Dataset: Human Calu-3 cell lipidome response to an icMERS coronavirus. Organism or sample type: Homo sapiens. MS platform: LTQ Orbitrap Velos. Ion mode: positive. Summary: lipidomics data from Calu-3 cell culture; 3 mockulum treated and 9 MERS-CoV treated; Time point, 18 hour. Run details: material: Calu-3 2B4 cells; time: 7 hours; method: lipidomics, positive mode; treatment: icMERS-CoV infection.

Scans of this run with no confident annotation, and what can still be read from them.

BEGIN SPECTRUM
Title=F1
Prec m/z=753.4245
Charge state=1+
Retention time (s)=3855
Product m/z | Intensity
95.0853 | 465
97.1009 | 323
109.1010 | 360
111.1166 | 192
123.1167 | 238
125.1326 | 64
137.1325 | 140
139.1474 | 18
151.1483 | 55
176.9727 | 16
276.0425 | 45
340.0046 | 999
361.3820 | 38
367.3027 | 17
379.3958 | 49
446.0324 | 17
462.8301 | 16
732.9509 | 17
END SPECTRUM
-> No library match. No confident formula. Low-mass fragments fit 151.1483 C11H19+, 137.1325 C10H17+, 125.1326 C9H17+, 123.1167 C9H15+, 111.1166 C8H15+, 109.1010 C8H13+, 97.1009 C7H13+, 95.0853 C7H11+.

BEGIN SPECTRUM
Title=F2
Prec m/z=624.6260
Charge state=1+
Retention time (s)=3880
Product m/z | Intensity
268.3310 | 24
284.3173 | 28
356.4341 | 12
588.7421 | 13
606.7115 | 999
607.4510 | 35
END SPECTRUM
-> The ion is C40H82NO3+. A better scan would help confirm this. Much of the strong signal is not assigned to this ion.

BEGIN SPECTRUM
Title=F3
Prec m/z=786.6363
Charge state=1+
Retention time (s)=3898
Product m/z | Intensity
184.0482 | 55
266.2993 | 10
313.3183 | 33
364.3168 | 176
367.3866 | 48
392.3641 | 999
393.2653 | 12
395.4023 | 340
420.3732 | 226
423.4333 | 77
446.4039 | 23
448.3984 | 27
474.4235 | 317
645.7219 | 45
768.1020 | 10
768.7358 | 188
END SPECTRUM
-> A weak lead: PE O-40:2, C45H88NO7P, [M+H]+. A better scan would help confirm this.

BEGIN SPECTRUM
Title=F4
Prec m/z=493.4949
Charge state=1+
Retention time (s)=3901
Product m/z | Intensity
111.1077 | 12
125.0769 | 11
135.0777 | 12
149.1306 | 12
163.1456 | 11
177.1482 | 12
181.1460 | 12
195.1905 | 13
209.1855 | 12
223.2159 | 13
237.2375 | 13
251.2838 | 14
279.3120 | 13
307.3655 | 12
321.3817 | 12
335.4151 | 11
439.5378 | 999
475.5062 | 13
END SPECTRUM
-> Ion formula probably C33H65O2+. A better scan would help confirm this. Much of the strong signal is not assigned to this ion.

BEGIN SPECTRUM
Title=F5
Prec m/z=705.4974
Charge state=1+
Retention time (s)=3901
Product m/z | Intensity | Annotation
184.0733 | 162 | 
327.0780 | 211 | C18H16O4P+
328.0818 | 12 | 
453.2188 | 622 | C27H34O4P+
454.2227 | 68 | 
579.3597 | 999 | C36H52O4P+
580.3629 | 140 | 
705.4999 | 836 | C45H70O4P+ precursor
END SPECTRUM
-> Ion formula probably C45H70O4P+. A better scan would help confirm this.
Ranked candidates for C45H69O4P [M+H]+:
tris(4-nonylphenyl) phosphate, CCCCCCCCCc1ccc(OP(=O)(Oc2ccc(CCCCCCCCC)cc2)Oc2ccc(CCCCCCCCC)cc2)cc1 0.05
tris(2-nonylphenyl) phosphate, CCCCCCCCCc1ccccc1OP(=O)(Oc1ccccc1CCCCCCCCC)Oc1ccccc1CCCCCCCCC 0.05
not listed 0.90

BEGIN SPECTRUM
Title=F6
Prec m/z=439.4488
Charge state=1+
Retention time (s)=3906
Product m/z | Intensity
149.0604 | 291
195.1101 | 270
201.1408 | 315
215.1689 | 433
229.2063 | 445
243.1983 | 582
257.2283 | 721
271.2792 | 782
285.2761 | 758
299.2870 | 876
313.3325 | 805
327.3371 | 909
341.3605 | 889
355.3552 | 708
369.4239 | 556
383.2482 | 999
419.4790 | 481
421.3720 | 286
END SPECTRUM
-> The ion is C29H59O2+. A better scan would help confirm this. Much of the strong signal is not assigned to this ion.

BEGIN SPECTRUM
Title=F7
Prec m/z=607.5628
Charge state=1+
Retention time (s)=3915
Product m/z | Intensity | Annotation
95.0851 | 459 | C7H11+
96.0885 | 17 | 
97.1008 | 243 | C7H13+
109.1009 | 367 | C8H13+
110.1043 | 15 | 
111.1165 | 139 | C8H15+
123.1166 | 217 | C9H15+
125.1323 | 33 | C9H17+
137.1323 | 110 | C10H17+
151.1480 | 40 | C11H19+
165.1634 | 18 | C12H21+
179.1790 | 16 | 
193.1949 | 13 | 
249.2572 | 52 | C18H33+
267.2680 | 175 | C18H35O+
268.2713 | 18 | 
495.2658 | 21 | 
607.5651 | 999 | C39H75O4+ precursor
END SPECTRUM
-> The ion is C39H75O4+. Likely class: Glycerolipids.

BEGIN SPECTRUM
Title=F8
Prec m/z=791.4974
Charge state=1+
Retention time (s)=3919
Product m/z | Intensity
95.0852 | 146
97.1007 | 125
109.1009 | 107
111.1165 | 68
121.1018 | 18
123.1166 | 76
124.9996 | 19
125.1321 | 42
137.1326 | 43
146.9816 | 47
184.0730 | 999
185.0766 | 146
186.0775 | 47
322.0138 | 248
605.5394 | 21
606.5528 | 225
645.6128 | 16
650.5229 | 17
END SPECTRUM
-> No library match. No confident formula. Low-mass fragments fit 123.1166 C9H15+, 111.1165 C8H15+, 109.1009 C8H13+, 97.1007 C7H13+, 95.0852 C7H11+.

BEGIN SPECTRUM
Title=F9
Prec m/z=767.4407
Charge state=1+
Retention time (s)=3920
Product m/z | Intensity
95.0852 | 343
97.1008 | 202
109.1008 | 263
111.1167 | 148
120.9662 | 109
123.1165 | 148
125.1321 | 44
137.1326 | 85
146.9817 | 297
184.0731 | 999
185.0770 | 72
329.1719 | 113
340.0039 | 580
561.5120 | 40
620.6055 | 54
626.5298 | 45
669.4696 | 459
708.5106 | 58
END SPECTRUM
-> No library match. No confident formula. Low-mass fragments fit 137.1326 C10H17+, 123.1165 C9H15+, 111.1167 C8H15+, 109.1008 C8H13+, 97.1008 C7H13+, 95.0852 C7H11+.

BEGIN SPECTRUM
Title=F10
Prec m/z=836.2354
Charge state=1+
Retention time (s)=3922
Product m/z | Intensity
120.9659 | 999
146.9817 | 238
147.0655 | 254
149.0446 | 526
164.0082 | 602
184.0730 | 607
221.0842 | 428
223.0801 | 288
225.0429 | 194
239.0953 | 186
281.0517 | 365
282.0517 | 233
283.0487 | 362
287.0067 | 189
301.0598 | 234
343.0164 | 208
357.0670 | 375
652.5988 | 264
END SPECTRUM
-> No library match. No confident formula.

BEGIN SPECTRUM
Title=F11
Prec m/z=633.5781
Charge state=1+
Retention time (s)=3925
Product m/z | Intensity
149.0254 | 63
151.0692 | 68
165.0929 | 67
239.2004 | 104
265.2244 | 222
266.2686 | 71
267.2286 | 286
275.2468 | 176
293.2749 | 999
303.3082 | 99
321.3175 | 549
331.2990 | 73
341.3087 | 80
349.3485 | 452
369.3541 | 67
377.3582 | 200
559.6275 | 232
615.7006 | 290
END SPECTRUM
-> Ion formula probably C41H77O4+. A better scan would help confirm this.

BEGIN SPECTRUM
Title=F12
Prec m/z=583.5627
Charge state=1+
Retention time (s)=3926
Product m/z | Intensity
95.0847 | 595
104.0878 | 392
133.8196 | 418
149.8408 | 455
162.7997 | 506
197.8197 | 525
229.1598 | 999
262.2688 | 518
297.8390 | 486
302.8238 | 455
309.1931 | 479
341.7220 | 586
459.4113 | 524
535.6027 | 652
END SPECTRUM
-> Ion formula probably C37H75O4+. A better scan would help confirm this.

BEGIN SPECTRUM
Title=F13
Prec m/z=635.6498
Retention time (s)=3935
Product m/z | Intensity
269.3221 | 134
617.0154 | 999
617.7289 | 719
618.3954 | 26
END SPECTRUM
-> Ion formula probably C42H84NO2+. The selected precursor is its M+1 isotope peak.

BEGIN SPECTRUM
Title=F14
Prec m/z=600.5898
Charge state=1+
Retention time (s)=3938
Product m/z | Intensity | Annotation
93.0697 | 412 | C7H9+
95.0851 | 999 | C7H11+
96.0886 | 178 | 
107.0855 | 308 | C8H11+
109.1009 | 591 | C8H13+
121.1014 | 502 | C9H13+
123.1169 | 468 | C9H15+
124.1202 | 132 | 
133.1015 | 227 | C10H13+
135.1169 | 278 | C10H15+
137.1322 | 274 | C10H17+
142.1267 | 118 | 
147.1175 | 148 | C11H15+
149.1323 | 205 | C11H17+
163.1491 | 181 | 
263.2363 | 300 | C18H31O+
264.2406 | 177 | 
443.0686 | 128 | 
END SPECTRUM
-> Ion formula probably C37H78NO4+. A better scan would help confirm this.

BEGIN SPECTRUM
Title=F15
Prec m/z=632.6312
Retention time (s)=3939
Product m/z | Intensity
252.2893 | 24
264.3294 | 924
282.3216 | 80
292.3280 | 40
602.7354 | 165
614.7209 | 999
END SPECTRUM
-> Ion formula probably C42H82NO2+. A better scan would help confirm this. Much of the strong signal is not assigned to this ion.

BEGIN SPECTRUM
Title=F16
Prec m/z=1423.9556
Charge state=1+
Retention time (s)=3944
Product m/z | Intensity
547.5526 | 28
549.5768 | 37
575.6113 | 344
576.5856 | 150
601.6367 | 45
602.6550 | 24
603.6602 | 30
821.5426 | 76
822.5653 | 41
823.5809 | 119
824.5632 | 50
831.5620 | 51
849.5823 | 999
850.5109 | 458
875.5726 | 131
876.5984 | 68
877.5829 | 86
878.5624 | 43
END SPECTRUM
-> Ion formula probably C77H142NaO17P2+. A better scan would help confirm this. Much of the strong signal is not assigned to this ion.

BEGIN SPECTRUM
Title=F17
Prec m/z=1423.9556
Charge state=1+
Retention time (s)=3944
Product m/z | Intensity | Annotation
95.0853 | 39 | 
121.1011 | 33 | 
135.1167 | 35 | 
176.9923 | 36 | 
195.0029 | 32 | 
237.2213 | 39 | 
256.9586 | 112 | C3H8NaO8P2+
265.2526 | 49 | C18H33O+
274.9690 | 999 | C3H10NaO9P2+
275.9724 | 33 | 
547.4714 | 48 | 
549.4872 | 73 | 
575.5032 | 539 | 
576.5065 | 268 | 
601.5190 | 67 | 
602.5216 | 35 | 
603.5338 | 48 | 
849.4642 | 34 | 
END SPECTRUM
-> A weak lead: CL 68:4, C77H142O17P2, [M+Na]+.

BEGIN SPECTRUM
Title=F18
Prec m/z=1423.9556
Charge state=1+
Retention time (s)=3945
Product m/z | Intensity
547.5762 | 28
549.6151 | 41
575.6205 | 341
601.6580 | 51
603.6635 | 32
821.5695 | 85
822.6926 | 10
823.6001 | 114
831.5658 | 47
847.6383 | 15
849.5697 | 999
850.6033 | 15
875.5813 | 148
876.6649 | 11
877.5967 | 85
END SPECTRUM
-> Ion formula probably C77H142NaO17P2+. A better scan would help confirm this. Much of the strong signal is not assigned to this ion.

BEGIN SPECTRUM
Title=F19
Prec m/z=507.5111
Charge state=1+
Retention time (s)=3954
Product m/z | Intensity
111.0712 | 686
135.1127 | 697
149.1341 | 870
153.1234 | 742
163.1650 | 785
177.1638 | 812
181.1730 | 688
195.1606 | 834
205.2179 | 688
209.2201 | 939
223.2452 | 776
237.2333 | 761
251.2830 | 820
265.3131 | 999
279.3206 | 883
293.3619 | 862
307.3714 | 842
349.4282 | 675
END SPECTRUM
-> Ion formula probably C34H67O2+. A better scan would help confirm this.

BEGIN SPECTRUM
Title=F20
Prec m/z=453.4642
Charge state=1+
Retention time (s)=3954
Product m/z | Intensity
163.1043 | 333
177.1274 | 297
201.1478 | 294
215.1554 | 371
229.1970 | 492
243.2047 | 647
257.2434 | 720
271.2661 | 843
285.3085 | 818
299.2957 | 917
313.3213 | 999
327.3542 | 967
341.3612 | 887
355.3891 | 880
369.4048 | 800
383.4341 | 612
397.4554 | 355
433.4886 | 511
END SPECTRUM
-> Ion formula probably C30H61O2+. Much of the strong signal is not assigned to this ion.

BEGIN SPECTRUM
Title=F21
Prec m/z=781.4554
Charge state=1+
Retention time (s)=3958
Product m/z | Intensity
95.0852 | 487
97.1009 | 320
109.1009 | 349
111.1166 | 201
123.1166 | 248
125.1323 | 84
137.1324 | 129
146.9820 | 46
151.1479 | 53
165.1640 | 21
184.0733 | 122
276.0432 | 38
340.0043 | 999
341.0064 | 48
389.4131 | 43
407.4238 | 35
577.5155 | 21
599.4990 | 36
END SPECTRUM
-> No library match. No confident formula. Low-mass fragments fit 151.1479 C11H19+, 137.1324 C10H17+, 125.1323 C9H17+, 123.1166 C9H15+, 111.1166 C8H15+, 109.1009 C8H13+, 97.1009 C7H13+, 95.0852 C7H11+.

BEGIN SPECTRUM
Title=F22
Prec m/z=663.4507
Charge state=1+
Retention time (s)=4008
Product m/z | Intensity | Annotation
93.0697 | 67 | C7H9+
95.0852 | 999 | C7H11+
96.0885 | 275 | 
97.1009 | 545 | C7H13+
98.1043 | 110 | 
107.0853 | 59 | C8H11+
109.1010 | 598 | C8H13+
110.1044 | 143 | 
111.1167 | 208 | C8H15+
121.1010 | 121 | C9H13+
123.1166 | 294 | C9H15+
124.1199 | 100 | 
135.1167 | 144 | C10H15+
137.1328 | 69 | C10H17+
149.1321 | 54 | C11H17+
350.3770 | 117 | 
352.3933 | 118 | 
644.7187 | 111 | 
END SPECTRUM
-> Tentatively Tris(2,4-di-tert-butylphenyl)phosphate, CC(C)(C)c1ccc(OP(=O)(Oc2ccc(C(C)(C)C)cc2C(C)(C)C)Oc2ccc(C(C)(C)C)cc2C(C)(C)C)c(C(C)(C)C)c1 or a related isomer (C42H63O4P, [M+H]+). A better scan would help confirm this.
Ranked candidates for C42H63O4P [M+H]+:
Tris(2,4-di-tert-butylphenyl)phosphate, CC(C)(C)c1ccc(OP(=O)(Oc2ccc(C(C)(C)C)cc2C(C)(C)C)Oc2ccc(C(C)(C)C)cc2C(C)(C)C)c(C(C)(C)C)c1 0.40
tris(2,5-ditert-butylphenyl) phosphate, CC(C)(C)c1ccc(C(C)(C)C)c(OP(=O)(Oc2cc(C(C)(C)C)ccc2C(C)(C)C)Oc2cc(C(C)(C)C)ccc2C(C)(C)C)c1 0.04
tris(2,6-ditert-butylphenyl) phosphate, CC(C)(C)c1cccc(C(C)(C)C)c1OP(=O)(Oc1c(C(C)(C)C)cccc1C(C)(C)C)Oc1c(C(C)(C)C)cccc1C(C)(C)C 0.03
not listed 0.53

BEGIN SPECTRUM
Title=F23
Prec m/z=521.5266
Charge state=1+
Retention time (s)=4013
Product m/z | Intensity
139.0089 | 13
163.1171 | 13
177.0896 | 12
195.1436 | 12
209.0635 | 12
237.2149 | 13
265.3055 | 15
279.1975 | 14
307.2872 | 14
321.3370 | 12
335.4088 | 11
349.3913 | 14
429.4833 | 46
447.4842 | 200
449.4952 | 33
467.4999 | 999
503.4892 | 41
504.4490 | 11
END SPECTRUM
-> Likely inorganic or metal-containing ion. A better scan would help confirm this.

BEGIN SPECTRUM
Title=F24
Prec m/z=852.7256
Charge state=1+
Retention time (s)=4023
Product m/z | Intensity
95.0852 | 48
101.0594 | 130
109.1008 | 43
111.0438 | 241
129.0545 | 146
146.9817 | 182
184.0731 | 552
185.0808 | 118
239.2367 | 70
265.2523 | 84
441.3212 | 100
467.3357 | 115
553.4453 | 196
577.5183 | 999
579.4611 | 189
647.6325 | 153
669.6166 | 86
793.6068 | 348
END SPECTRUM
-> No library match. No confident formula. Low-mass fragments fit 129.0545 C6H9O3+, 111.0438 C6H7O2+, 101.0594 C5H9O2+.

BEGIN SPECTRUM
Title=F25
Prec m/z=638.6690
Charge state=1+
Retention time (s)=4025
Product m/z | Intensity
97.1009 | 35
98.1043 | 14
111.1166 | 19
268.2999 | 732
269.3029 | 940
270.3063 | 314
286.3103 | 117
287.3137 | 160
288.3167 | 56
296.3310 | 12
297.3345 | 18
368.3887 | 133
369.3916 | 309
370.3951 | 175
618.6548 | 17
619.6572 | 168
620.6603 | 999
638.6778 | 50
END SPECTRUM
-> The ion is C42H86NO2+. The selected precursor is its M+2 isotope peak.
